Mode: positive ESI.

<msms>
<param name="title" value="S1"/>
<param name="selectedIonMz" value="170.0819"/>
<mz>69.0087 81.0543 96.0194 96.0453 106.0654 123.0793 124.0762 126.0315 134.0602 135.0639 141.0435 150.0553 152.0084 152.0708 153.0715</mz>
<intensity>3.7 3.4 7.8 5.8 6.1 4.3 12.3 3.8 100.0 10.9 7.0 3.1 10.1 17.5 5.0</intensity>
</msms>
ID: [M+H]+ of C8H11NO3, probably pyridoxine, Cc1ncc(CO)c(CO)c1O. Class: Pyridines and derivatives. Retention time: 0.3 min.
Chance of each structure for C8H11NO3 [M+H]+: pyridoxine, Cc1ncc(CO)c(CO)c1O: 0.88 | none of these: 0.12
Assigned peaks: m/z 152.0708 C8H10NO2+ (loss of H2O) | m/z 134.0602 C8H8NO+ (loss of 2 H2O) | m/z 124.0762 C7H10NO+ (loss of CH2O2) | m/z 106.0654 C7H8N+ (loss of CH2O2 + H2O) | m/z 96.0453 C5H6NO+ (loss of C3H6O2)

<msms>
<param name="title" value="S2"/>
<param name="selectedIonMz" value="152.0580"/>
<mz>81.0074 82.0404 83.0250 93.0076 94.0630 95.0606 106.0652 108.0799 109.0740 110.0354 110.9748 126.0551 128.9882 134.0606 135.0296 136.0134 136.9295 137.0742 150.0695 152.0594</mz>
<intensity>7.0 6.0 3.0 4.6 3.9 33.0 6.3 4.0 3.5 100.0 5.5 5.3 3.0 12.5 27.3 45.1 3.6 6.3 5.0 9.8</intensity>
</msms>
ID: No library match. No confident formula. Small ions: 106.0652 C7H8N+, 95.0606 C5H7N2+. Retention time: 0.3 min.

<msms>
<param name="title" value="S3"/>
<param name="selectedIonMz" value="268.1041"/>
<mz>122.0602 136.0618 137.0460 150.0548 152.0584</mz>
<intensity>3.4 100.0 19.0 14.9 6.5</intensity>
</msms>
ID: [M+H]+ of C10H13N5O4, probably Adenosine, Nc1ncnc2c1ncn2C1OC(CO)C(O)C1O. Class: Purine nucleosides. Retention time: 0.3 min.
Chance of each structure for C10H13N5O4 [M+H]+: Adenosine, Nc1ncnc2c1ncn2C1OC(CO)C(O)C1O: 0.74 | none of these: 0.26
Assigned peaks: m/z 150.0548 C8H8NO2+ | m/z 137.0460 C5H5N4O+ | m/z 136.0618 C5H6N5+ protonated adenine

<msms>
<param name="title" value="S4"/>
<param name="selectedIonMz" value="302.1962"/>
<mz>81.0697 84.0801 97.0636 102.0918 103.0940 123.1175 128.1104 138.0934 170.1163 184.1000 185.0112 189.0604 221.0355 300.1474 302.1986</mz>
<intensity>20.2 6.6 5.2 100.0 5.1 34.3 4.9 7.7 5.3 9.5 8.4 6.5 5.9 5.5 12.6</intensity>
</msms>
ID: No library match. Formula candidates: C15H28NO5+ 0.45. Small ions: 123.1175 C9H15+, 102.0918 C5H12NO+, 81.0697 C6H9+. Retention time: 0.9 min.

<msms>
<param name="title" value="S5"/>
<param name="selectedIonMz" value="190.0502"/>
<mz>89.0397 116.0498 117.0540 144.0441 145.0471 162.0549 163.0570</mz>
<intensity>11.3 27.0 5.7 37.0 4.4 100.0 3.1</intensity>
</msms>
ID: Tentatively Kynurenic acid, O=C(O)c1cc(=O)c2ccccc2[nH]1 or a related isomer (C10H7NO3, [M+H]+). Class: Quinolines and derivatives. Retention time: 1.5 min.
Chance of each structure for C10H7NO3 [M+H]+: Kynurenic acid, O=C(O)c1cc(=O)c2ccccc2[nH]1: 0.39 | 8-hydroxy-2-quinolinecarboxylic acid, O=C(O)c1ccc2cccc(O)c2n1: 0.05 | none of these: 0.56
Assigned peaks: m/z 162.0549 C9H8NO2+ (loss of CO) | m/z 144.0441 C9H6NO+ (loss of CH2O2) | m/z 116.0498 C8H6N+ (loss of C2H2O3) | m/z 89.0397 C7H5+

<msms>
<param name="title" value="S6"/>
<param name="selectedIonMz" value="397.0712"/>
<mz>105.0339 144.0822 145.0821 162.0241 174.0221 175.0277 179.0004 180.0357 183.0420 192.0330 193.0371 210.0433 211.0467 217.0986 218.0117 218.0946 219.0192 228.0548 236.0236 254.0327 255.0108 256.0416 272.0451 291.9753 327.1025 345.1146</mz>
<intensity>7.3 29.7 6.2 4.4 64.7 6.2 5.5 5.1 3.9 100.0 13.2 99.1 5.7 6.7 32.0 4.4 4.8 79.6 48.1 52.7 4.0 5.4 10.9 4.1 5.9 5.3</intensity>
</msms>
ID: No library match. Formula candidates: C16H17N2O8S+ 0.44. Small ions: 144.0822 C10H10N+. Retention time: 1.7 min.

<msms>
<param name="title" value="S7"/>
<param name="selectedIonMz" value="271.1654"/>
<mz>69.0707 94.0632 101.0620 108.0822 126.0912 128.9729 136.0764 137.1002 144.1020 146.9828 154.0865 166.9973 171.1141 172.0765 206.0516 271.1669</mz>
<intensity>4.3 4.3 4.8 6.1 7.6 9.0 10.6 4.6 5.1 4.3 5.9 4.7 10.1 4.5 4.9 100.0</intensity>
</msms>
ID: Best ion formula, uncertain: C13H23N2O4+. Retention time: 2.4 min.
Assigned peaks: m/z 271.1669 precursor | m/z 172.0765 C11H10NO+ (loss of C2H13NO3) | m/z 171.1141 C8H15N2O2+ | m/z 154.0865 C8H12NO2+ | m/z 144.1020 C7H14NO2+ | m/z 136.0764 C8H10NO+ | m/z 126.0912 C7H12NO+ | m/z 69.0707 C5H9+

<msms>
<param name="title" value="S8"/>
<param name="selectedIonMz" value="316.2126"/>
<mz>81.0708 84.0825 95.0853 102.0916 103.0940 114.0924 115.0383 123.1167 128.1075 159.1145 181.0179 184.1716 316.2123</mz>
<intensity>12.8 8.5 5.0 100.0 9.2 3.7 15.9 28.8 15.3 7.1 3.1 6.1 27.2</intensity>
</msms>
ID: Likely formula C16H29NO5 ([M+H]+, ion C16H30NO5+). Class: Fatty Acyls. Retention time: 2.5 min.
Chance of each structure for C16H29NO5 [M+H]+: COC(=O)CCC(=O)OCCN1C(C)(C)CC(O)CC1(C)C: 0.11 | CC1(C)CC(OC(=O)CCCC(=O)O)CC(C)(C)N1CCO (in silico): 0.03 | COC(=O)CCC(=O)OC1CC(C)(C)N(CCO)C(C)(C)C1 (in silico): 0.03 | none of these: 0.83
Assigned peaks: m/z 316.2123 precursor | m/z 128.1075 C7H14NO+ | m/z 123.1167 C9H15+ | m/z 102.0916 C5H12NO+ | m/z 95.0853 C7H11+ | m/z 81.0708 C6H9+

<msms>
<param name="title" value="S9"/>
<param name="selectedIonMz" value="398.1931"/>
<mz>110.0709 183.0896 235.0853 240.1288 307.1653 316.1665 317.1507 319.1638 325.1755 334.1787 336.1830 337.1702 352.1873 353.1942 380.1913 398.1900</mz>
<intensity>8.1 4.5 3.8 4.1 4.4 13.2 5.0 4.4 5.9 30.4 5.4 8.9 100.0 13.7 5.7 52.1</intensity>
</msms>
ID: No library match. Formula candidates: C18H28N3O7+ 0.75. The first would be C18H27N3O7 as [M+H]+. Under C18H28N3O7+: main product ions: 352.1873 C17H26N3O5+, 334.1787 C17H24N3O4+, 325.1755 C16H25N2O5+, 317.1507 C17H21N2O4+, 316.1665 C17H22N3O3+, 307.1653 C16H23N2O4+, 110.0709 C5H8N3+. Losses from the precursor: CH2O2 to 352.1873, CH2O2 + H2O to 334.1787. Retention time: 2.7 min.

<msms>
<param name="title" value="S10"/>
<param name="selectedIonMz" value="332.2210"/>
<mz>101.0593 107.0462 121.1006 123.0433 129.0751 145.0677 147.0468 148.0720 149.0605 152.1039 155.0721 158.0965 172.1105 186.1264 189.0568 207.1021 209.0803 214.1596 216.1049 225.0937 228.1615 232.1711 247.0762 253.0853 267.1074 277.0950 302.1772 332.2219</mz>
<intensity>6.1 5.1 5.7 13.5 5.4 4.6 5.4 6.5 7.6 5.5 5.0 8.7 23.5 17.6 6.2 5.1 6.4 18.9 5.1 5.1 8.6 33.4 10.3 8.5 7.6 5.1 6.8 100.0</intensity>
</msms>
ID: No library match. Formula candidates: C20H30NO3+ 0.33. Small ions: 158.0965 C11H12N+. Retention time: 2.9 min.

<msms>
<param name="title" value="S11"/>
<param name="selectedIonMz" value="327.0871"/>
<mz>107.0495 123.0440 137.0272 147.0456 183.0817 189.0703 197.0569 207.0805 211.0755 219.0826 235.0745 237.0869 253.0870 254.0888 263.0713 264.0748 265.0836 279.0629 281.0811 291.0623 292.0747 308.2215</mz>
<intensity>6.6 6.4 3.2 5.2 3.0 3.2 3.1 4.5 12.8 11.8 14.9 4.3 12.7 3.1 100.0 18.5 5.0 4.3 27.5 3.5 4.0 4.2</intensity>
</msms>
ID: Likely formula C18H14O6 ([M+H]+, ion C18H15O6+). Retention time: 2.9 min.
Assigned peaks: m/z 281.0811 C17H13O4+ (loss of CH2O2) | m/z 263.0713 C17H11O3+ (loss of CH2O2 + H2O) | m/z 253.0870 C16H13O3+ (loss of C2H2O3) | m/z 211.0755 C14H11O2+ | m/z 207.0805 C15H11O+ | m/z 147.0456 C9H7O2+ | m/z 123.0440 C7H7O2+ | m/z 107.0495 C7H7O+

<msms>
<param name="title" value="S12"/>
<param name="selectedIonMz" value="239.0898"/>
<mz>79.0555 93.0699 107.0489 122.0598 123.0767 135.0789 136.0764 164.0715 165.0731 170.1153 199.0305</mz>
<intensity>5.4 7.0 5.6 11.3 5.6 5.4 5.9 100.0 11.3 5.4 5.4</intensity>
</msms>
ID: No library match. No confident formula. Small ions: 136.0764 C8H10NO+, 93.0699 C7H9+. Retention time: 2.9 min.

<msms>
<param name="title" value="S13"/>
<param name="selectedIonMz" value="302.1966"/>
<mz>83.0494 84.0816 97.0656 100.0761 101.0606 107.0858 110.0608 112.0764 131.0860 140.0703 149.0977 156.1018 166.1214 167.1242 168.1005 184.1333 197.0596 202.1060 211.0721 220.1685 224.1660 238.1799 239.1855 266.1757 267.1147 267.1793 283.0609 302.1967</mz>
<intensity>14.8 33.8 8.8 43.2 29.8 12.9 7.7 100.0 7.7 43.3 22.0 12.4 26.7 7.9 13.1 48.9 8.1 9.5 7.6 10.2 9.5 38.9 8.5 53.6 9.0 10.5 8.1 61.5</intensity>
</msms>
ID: Likely formula C15H27NO5 ([M+H]+, ion C15H28NO5+). Retention time: 3.0 min.
Assigned peaks: m/z 302.1967 precursor | m/z 266.1757 C15H24NO3+ (loss of 2 H2O) | m/z 238.1799 C14H24NO2+ (loss of CH2O2 + H2O) | m/z 224.1660 C13H22NO2+ (loss of C2H6O3) | m/z 184.1333 C10H18NO2+ | m/z 156.1018 C8H14NO2+ | m/z 149.0977 C10H13O+ | m/z 140.0703 C7H10NO2+ | m/z 131.0860 C10H11+ | m/z 112.0764 C6H10NO+ | m/z 110.0608 C6H8NO+ | m/z 107.0858 C8H11+ | m/z 101.0606 C5H9O2+ | m/z 100.0761 C5H10NO+ | m/z 97.0656 C6H9O+ | m/z 84.0816 C5H10N+ | m/z 83.0494 C5H7O+

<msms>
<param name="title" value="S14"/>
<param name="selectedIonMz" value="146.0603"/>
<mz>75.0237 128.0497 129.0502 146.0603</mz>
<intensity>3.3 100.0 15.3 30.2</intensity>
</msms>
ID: The ion is C9H8NO+. A better scan would help confirm this. Retention time: 3.0 min.
Assigned peaks: m/z 146.0603 precursor | m/z 128.0497 C9H6N+ (loss of H2O)

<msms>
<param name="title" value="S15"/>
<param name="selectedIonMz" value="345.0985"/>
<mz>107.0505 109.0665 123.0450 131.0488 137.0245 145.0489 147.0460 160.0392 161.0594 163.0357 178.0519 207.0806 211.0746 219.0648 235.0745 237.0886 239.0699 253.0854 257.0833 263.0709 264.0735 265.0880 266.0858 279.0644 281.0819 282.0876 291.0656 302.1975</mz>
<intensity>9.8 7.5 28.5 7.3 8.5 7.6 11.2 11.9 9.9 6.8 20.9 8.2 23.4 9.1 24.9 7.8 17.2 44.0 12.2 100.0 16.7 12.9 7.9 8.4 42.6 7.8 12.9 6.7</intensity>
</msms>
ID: Best ion formula, uncertain: C18H17O7+. Retention time: 3.0 min.
Assigned peaks: m/z 291.0656 C18H11O4+ (loss of 3 H2O) | m/z 281.0819 C17H13O4+ (loss of CH2O2 + H2O) | m/z 265.0880 C17H13O3+ (loss of CH4O4) | m/z 263.0709 C17H11O3+ (loss of CH6O4) | m/z 257.0833 C15H13O4+ (loss of C3H4O3) | m/z 207.0806 C15H11O+ | m/z 161.0594 C10H9O2+ | m/z 137.0245 C7H5O3+ | m/z 131.0488 C9H7O+ | m/z 123.0450 C7H7O2+ | m/z 107.0505 C7H7O+

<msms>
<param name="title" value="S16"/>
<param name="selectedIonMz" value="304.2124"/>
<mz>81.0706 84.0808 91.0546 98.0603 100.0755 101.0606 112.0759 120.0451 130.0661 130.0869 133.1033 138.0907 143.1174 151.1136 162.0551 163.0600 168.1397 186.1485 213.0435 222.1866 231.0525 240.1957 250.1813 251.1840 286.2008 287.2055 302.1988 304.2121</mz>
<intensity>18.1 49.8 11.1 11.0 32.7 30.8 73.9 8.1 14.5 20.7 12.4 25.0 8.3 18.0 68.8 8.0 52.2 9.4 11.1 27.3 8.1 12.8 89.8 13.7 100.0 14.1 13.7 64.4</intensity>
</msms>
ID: Likely formula C15H29NO5 ([M+H]+, ion C15H30NO5+). Class: Fatty Acyls. Retention time: 3.0 min.
Chance of each structure for C15H29NO5 [M+H]+: O=C(O)CCCCCCCC(O)CNCCCCC(=O)O (in silico): 0.11 | none of these: 0.89
Assigned peaks: m/z 304.2121 precursor | m/z 250.1813 C15H24NO2+ (loss of 3 H2O) | m/z 240.1957 C14H26NO2+ (loss of CH2O2 + H2O) | m/z 222.1866 C14H24NO+ (loss of CH6O4) | m/z 168.1397 C10H18NO+ | m/z 130.0869 C6H12NO2+ | m/z 130.0661 C9H8N+ | m/z 120.0451 C7H6NO+ | m/z 112.0759 C6H10NO+ | m/z 101.0606 C5H9O2+ | m/z 100.0755 C5H10NO+ | m/z 98.0603 C5H8NO+ | m/z 91.0546 C7H7+ | m/z 84.0808 C5H10N+ | m/z 81.0706 C6H9+

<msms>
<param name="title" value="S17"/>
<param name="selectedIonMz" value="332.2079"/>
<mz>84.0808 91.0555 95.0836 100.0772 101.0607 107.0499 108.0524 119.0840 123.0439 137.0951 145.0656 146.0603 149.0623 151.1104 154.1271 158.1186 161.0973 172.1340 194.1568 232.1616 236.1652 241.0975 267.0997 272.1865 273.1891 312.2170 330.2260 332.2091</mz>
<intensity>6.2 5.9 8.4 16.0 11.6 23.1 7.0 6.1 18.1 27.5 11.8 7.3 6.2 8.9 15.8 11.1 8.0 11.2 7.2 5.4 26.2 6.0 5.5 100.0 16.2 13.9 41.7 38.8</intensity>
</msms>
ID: Likely formula C16H29NO6 ([M+H]+, ion C16H30NO6+). A better scan would help confirm this. Retention time: 3.1 min.
Assigned peaks: m/z 332.2091 precursor | m/z 272.1865 C14H26NO4+ (loss of C2H4O2) | m/z 236.1652 C14H22NO2+ (loss of C2H8O4) | m/z 172.1340 C9H18NO2+ | m/z 161.0973 C11H13O+ | m/z 158.1186 C8H16NO2+ | m/z 146.0603 C9H8NO+ | m/z 145.0656 C10H9O+ | m/z 123.0439 C7H7O2+ | m/z 107.0499 C7H7O+ | m/z 101.0607 C5H9O2+ | m/z 91.0555 C7H7+ | m/z 84.0808 C5H10N+

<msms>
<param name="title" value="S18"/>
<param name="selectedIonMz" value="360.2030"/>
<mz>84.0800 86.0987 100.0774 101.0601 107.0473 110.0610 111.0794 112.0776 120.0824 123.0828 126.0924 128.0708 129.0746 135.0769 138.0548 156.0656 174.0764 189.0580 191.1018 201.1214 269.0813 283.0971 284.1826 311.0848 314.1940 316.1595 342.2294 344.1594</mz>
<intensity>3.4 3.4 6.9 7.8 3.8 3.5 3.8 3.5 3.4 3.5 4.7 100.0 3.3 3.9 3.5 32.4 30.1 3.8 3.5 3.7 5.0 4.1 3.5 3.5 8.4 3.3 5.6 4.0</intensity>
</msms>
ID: Likely formula C17H29NO7 ([M+H]+, ion C17H30NO7+). Retention time: 3.1 min.
Assigned peaks: m/z 174.0764 C7H12NO4+ | m/z 156.0656 C7H10NO3+ | m/z 128.0708 C6H10NO2+ | m/z 126.0924 C7H12NO+ | m/z 101.0601 C5H9O2+

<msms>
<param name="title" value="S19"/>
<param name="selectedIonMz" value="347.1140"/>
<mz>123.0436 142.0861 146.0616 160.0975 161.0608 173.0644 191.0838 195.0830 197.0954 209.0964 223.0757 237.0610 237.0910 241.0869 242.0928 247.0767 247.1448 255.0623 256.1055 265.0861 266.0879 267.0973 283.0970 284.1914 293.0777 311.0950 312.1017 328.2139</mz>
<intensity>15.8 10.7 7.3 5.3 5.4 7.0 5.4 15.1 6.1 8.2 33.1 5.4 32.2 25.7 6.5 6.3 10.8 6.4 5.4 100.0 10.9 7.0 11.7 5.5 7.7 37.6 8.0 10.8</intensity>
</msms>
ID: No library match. No confident formula. Losses from the precursor: 2 H2O to 311.0950. Small ions: 160.0975 C7H14NO3+. Retention time: 3.1 min.

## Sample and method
Species: Ceratotherium simum simum
Instrument: maXis
Preparation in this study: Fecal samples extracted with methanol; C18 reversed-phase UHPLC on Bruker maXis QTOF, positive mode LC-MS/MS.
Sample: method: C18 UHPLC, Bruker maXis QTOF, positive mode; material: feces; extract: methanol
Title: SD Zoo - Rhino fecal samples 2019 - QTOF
Tags: rhino, transition, fecal metabolome
